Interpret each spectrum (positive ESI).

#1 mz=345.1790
TALL (>33%): 105.0340 [C7H5O+], 163.0753 [C10H11O2+], 345.1796 [C15H31NaO5P+ precursor]
MEDIUM (8-33%): 164.0785, 233.0538, 289.1176 [C11H23NaO5P+ (loss of C4H8)]
SHORT (<8%): 95.0876, 106.0366, 109.0959, 151.1091, 215.0245, 215.0459 [C7H13NaO4P+]
-> C15H31NaO5P+; most likely C15H31O5P as [M+Na]+. No structure assigned. This scan alone may not settle the call. (p = 0.71). tR 6.5 min.
Ranked candidates for C15H31O5P [M+Na]+: butyl 3-dibutoxyphosphorylpropanoate, CCCCOC(=O)CCP(=O)(OCCCC)OCCCC (0.33); butyl 2-dibutoxyphosphorylpropanoate, CCCCOC(=O)C(C)P(=O)(OCCCC)OCCCC (0.05); something else (0.62)

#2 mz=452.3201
TALL (>33%): 155.0704 [C8H11O3+], 163.1328 [C8H19O3+]
MEDIUM (8-33%): 89.0604 [C4H9O2+], 101.0978, 111.0441 [C6H7O2+], 145.1218 [C8H17O2+], 156.0728, 157.0861 [C8H13O3+], 173.0799, 217.1053, 255.1590, 317.1948, 449.2531
SHORT (<8%): 107.0702 [C4H11O3+]
-> Tentatively Bis[2-(2-butoxyethoxy)ethyl] hexandioate, CCCCOCCOCCOC(=O)CCCCC(=O)OCCOCCOCCCC (C22H42O8, [M+NH4]+). (p = 0.67). tR 6.7 min.
Ranked candidates for C22H42O8 [M+NH4]+: Bis[2-(2-butoxyethoxy)ethyl] hexandioate, CCCCOCCOCCOC(=O)CCCCC(=O)OCCOCCOCCCC (0.67); bis[2-[2-(2-methylpropoxy)ethoxy]ethyl] hexanedioate, CC(C)COCCOCCOC(=O)CCCCC(=O)OCCOCCOCC(C)C (0.05); something else (0.28)

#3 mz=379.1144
TALL (>33%): 105.0338 [C7H5O+], 163.0750 [C10H11O2+]
MEDIUM (8-33%): 164.0751, 337.2055
SHORT (<8%): 91.0554 [C7H7+], 149.0598 [C9H9O2+], 215.0205, 377.2651
-> C20H20NaO6+; most likely C20H20O6 as [M+Na]+. No structure assigned. Likely class: Benzene and substituted derivatives. (p = 0.80). tR 6.7 min.
Ranked candidates for C20H20O6 [M+Na]+: CC(COC(=O)C(C)OC(=O)c1ccccc1)OC(=O)c1ccccc1 (in silico) (0.06); CC(COC(=O)c1ccccc1)OC(=O)C(C)OC(=O)c1ccccc1 (in silico) (0.04); something else (0.90)

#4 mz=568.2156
TALL (>33%): 149.0595 [C9H9O2+]
MEDIUM (8-33%): 105.0332 [C7H5O+], 150.0628, 193.0856 [C11H13O3+]
SHORT (<8%): 86.0979, 163.0735, 199.1798, 227.1767, 233.0771, 365.1378, 381.0927, 565.2924
-> C30H34NO10+; most likely C30H30O10 as [M+NH4]+. No structure assigned. Likely class: Benzene and substituted derivatives. This scan alone may not settle the call. (p = 0.89). tR 6.7 min.
Ranked candidates for C30H30O10 [M+NH4]+: O=C(OCCOCCOC(=O)c1ccccc1C(=O)OCCOCCOC(=O)c1ccccc1)c1ccccc1 (in silico) (0.12); O=C(OCCOCCOC(=O)c1ccc(C(=O)OCCOCCOC(=O)c2ccccc2)cc1)c1ccccc1 (in silico) (0.05); something else (0.83)

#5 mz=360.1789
TALL (>33%): 105.0337 [C7H5O+], 163.0750 [C10H11O2+]
MEDIUM (8-33%): 164.0786, 215.0217
SHORT (<8%): 106.0371, 179.0013, 197.0115
-> Tentatively Di(propylene glycol) dibenzoate, CC(COCC(C)OC(=O)c1ccccc1)OC(=O)c1ccccc1 (C20H22O5, [M+NH4]+). (p = 0.62). tR 6.8 min.
Ranked candidates for C20H22O5 [M+NH4]+: Di(propylene glycol) dibenzoate, CC(COCC(C)OC(=O)c1ccccc1)OC(=O)c1ccccc1 (0.62); 2-(2-benzoyloxypropoxy)propyl benzoate, CC(COC(=O)c1ccccc1)OCC(C)OC(=O)c1ccccc1 (0.14); 2-(1-benzoyloxypropan-2-yloxy)propyl benzoate, CC(COC(=O)c1ccccc1)OC(C)COC(=O)c1ccccc1 (0.06); 3-(3-benzoyloxypropoxy)propyl benzoate, O=C(OCCCOCCCOC(=O)c1ccccc1)c1ccccc1 (0.04); something else (0.14)

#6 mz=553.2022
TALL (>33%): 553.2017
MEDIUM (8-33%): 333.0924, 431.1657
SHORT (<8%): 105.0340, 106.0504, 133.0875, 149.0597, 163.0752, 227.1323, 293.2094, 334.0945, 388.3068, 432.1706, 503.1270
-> C28H34NaO10+; most likely C28H34O10 as [M+Na]+. No structure assigned. tR 6.8 min.

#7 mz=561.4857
TALL (>33%): 561.4858 [C36H65O4+ precursor]
MEDIUM (8-33%): 307.2612, 321.2780 [C21H37O2+], 419.3882 [C28H51O2+], 543.4761 [C36H63O3+ (loss of H2O)]
SHORT (<8%): 81.0700 [C6H9+], 95.0860 [C7H11+], 109.1008 [C8H13+], 293.2463 [C19H33O2+], 405.3706, 449.3609 [C28H49O4+], 463.3762 [C29H51O4+ (loss of C7H14)], 544.4772, 559.3766
-> Composition C36H65O4+; not identified further. (p = 1.00). tR 6.9 min.

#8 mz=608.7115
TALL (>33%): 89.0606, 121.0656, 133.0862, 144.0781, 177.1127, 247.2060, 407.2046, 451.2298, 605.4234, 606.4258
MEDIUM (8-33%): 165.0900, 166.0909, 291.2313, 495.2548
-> By mass alone: 89.0606 C4H9O2+. No confident formula. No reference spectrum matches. tR 6.9 min.

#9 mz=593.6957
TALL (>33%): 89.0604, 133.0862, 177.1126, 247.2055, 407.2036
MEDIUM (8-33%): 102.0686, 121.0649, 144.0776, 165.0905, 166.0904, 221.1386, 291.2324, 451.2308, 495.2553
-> By mass alone: 89.0604 C4H9O2+. No confident formula. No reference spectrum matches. tR 6.9 min.

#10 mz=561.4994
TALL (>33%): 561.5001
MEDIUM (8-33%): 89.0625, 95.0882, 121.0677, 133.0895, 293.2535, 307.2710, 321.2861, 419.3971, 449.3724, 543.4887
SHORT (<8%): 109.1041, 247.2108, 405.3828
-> Losses from the precursor: H2O to 543.4887. No confident formula. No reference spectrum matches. tR 6.9 min.

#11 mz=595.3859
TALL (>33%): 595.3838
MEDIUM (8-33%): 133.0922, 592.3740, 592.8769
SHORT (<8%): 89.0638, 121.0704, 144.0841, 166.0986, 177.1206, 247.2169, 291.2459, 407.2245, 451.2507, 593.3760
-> Tentative composition C31H56NaO9+. This scan alone may not settle the call. tR 7.0 min.

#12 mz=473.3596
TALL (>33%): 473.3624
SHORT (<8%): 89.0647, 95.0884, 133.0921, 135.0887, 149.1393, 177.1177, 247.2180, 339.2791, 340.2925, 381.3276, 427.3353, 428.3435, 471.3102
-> Tentative composition C30H49O4+. This scan alone may not settle the call. tR 7.2 min.

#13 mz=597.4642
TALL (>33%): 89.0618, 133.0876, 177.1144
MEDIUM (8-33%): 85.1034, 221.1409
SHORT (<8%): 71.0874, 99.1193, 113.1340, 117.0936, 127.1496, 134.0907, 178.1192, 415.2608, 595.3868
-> By mass alone: 127.1496 C9H19+, 113.1340 C8H17+. No confident formula. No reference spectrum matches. tR 7.3 min.

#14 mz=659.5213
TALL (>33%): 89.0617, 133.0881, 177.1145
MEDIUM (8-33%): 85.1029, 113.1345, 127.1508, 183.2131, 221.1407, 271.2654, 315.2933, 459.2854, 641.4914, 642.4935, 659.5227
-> Tentative composition C39H72NaO6+. This spectrum alone may not be enough to confirm it. Some main peaks are unassigned, so the spectrum may be mixed. tR 7.3 min.

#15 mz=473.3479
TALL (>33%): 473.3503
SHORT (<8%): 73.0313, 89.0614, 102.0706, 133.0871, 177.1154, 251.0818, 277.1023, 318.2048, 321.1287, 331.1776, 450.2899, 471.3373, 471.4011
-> Tentative composition C26H49O7+. tR 7.4 min.

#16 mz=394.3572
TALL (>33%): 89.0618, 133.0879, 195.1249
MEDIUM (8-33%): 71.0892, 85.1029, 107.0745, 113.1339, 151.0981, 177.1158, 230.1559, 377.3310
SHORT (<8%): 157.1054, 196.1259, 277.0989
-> Losses from the precursor: NH3 to 377.3310. By mass alone: 113.1339 C8H17+. No confident formula. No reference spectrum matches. tR 7.5 min.

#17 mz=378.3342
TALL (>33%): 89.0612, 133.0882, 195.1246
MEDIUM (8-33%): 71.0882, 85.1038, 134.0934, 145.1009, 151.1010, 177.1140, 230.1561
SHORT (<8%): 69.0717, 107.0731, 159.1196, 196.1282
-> No confident formula. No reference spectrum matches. tR 7.5 min.

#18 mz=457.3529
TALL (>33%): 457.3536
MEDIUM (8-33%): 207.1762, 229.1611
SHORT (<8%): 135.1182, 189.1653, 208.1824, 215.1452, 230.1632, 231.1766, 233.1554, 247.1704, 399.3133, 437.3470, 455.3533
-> Losses from the precursor: HF to 437.3470. By mass alone: 135.1182 C10H15+. No confident formula. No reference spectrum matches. tR 7.6 min.

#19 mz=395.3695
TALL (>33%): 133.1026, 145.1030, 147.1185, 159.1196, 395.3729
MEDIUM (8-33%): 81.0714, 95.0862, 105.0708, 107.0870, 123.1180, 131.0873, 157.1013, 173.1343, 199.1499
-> By mass alone: 157.1013 C12H13+, 133.1026 C10H13+, 123.1180 C9H15+, 105.0708 C8H9+, 95.0862 C7H11+. No confident formula. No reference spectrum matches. tR 7.8 min.

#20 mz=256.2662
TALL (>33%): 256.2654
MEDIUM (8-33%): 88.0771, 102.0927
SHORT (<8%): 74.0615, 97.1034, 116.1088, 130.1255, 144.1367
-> By mass alone: 102.0927 C5H12NO+, 88.0771 C4H10NO+. No confident formula. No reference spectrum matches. tR 7.8 min.

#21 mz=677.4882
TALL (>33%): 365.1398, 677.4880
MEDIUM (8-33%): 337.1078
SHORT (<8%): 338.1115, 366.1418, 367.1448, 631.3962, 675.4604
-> Ranked ion formulas (unconfirmed): C35H70N2O8P+ (86% of fragment height). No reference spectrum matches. tR 7.8 min.

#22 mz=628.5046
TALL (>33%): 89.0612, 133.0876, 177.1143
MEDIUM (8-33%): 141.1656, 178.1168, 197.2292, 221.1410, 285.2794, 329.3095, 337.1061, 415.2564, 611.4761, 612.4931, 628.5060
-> Tentative composition C32H70NO10+. This scan alone may not settle the call. tR 7.8 min.

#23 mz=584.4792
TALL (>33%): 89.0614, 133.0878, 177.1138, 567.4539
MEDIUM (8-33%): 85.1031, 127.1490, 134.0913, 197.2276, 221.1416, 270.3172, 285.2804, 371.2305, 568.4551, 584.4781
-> Losses from the precursor: NH3 to 567.4539. By mass alone: 127.1490 C9H19+. No confident formula. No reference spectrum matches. tR 7.8 min.

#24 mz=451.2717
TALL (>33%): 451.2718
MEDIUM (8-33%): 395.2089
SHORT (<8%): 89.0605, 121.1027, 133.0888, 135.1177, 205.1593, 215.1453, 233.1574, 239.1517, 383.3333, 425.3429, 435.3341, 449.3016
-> Losses from the precursor: C4H8 to 395.2089. By mass alone: 135.1177 C10H15+, 121.1027 C9H13+, 89.0605 C4H9O2+. No confident formula. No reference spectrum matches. tR 7.9 min.

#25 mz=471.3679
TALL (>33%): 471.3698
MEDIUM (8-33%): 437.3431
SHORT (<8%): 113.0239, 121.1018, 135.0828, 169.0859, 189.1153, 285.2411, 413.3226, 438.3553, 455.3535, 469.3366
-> By mass alone: 121.1018 C9H13+, 113.0239 C5H5O3+. No confident formula. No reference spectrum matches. tR 8.0 min.

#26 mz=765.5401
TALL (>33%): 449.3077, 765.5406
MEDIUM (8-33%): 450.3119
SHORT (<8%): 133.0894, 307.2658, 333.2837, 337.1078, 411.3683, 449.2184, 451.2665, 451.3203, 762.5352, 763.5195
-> Tentative composition C42H79NaO8P+. This ion alone may not settle the call. tR 8.0 min.

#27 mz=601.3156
TALL (>33%): 315.0989, 601.3160 [C28H51NaO10P+ precursor]
MEDIUM (8-33%): 179.0695, 259.0356, 471.1791 [C20H33NaO9P+], 499.2466, 527.2418 [C24H41NaO9P+ (loss of C4H10O)], 545.2521 [C24H43NaO10P+ (loss of C4H8)]
SHORT (<8%): 177.0298 [C4H11NaO4P+], 316.1033, 443.1847 [C19H33NaO8P+], 501.2617, 528.2462, 546.2551
-> C28H51NaO10P+; most likely C28H51O10P as [M+Na]+. No structure assigned. This scan alone may not settle the call. (p = 0.71). tR 8.2 min.

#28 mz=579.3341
TALL (>33%): 180.9914 [C4H6O6P+], 235.0022, 262.9969
MEDIUM (8-33%): 162.9807 [C4H4O5P+], 199.0023, 219.0066 [C7H8O6P+], 237.0536, 244.9865 [C8H6O7P+], 264.0003, 319.0602
SHORT (<8%): 152.9962 [C3H6O5P+], 216.9915 [C7H6O6P+], 393.1343 [C16H26O9P+], 449.1981
-> Tentative composition C28H52O10P+. This scan alone may not settle the call. (p = 0.63). tR 8.3 min.
Ranked candidates for C28H51O10P [M+H]+: CCCCOC(=O)CC(C(=O)OCCCC)P(=O)(OCCCC)C(CC(=O)OCCCC)C(=O)OCCCC (in silico) (0.10); something else (0.90)

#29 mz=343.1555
TALL (>33%): 105.0351, 163.0769 [C10H11O2+]
MEDIUM (8-33%): 106.0388
SHORT (<8%): 95.0504 [C6H7O+], 149.0612, 163.0497, 164.0793
-> C20H23O5+; most likely C20H22O5 as [M+H]+. No structure assigned. Likely class: Benzene and substituted derivatives. This scan alone may not settle the call. (p = 0.83). tR 8.4 min.
Ranked candidates for C20H22O5 [M+H]+: Di(propylene glycol) dibenzoate, CC(COCC(C)OC(=O)c1ccccc1)OC(=O)c1ccccc1 (0.30); 3-(3-benzoyloxypropoxy)propyl benzoate, O=C(OCCCOCCCOC(=O)c1ccccc1)c1ccccc1 (0.17); 2-(2-benzoyloxypropoxy)propyl benzoate, CC(COC(=O)c1ccccc1)OCC(C)OC(=O)c1ccccc1 (0.11); 3-(2-benzoyloxypropoxy)propyl benzoate, CC(COCCCOC(=O)c1ccccc1)OC(=O)c1ccccc1 (0.07); something else (0.35)

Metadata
Organism: Homo sapiens
Instrument: maXis
Preparation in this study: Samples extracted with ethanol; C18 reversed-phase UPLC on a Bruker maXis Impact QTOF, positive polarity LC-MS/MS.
Method: C18 RP-UPLC maXis Impact positive mode
Material: oral cavity swab
Clinical group: healthy late preterm infant
